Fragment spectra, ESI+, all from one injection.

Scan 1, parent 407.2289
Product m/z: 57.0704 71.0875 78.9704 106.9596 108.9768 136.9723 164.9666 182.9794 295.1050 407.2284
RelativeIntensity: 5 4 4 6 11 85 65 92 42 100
ion: [C4H9+] - - - [C2H5OS2+] [C3H5O2S2+] [C4H5O3S2+] - [C12H23O4S2+] [precursor]
Ion C20H39O4S2+, likely [M+H]+ of C20H38O4S2; structure open. Elutes at 238 s.
Possible structures for C20H38O4S2 [M+H]+ (probability): CCCCC(CC)COC(=O)CSSCC(=O)OCC(CC)CCCC, p=0.36; CCCCC(C)CCOC(=O)CSSCC(=O)OCCC(C)CCCC, p=0.05; CC(C)CCC(C)COC(=O)CSSCC(=O)OCC(C)CCC(C)C, p=0.05; octyl 2-[(2-octoxy-2-oxoethyl)disulfanyl]acetate, CCCCCCCCOC(=O)CSSCC(=O)OCCCCCCCC, p=0.04; CCCC(C)C(C)COC(=O)CSSCC(=O)OCC(C)C(C)CCC, p=0.04; none of these, p=0.46

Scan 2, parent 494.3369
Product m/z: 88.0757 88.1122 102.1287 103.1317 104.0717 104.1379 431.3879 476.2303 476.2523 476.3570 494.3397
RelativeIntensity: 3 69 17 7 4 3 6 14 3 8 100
Small ions: 102.1287 C6H16N+, 88.1122 C5H14N+. Elutes at 239 s.

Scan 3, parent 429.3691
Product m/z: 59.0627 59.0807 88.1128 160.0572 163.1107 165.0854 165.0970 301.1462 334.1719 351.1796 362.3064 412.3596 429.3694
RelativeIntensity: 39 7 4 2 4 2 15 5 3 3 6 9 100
The ion is C24H49N2O4+. Another ion of the same compound would help confirm this. Elutes at 254 s.

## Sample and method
Method: positive mode QTOF lipidomics
Run type: pooled QC
Project: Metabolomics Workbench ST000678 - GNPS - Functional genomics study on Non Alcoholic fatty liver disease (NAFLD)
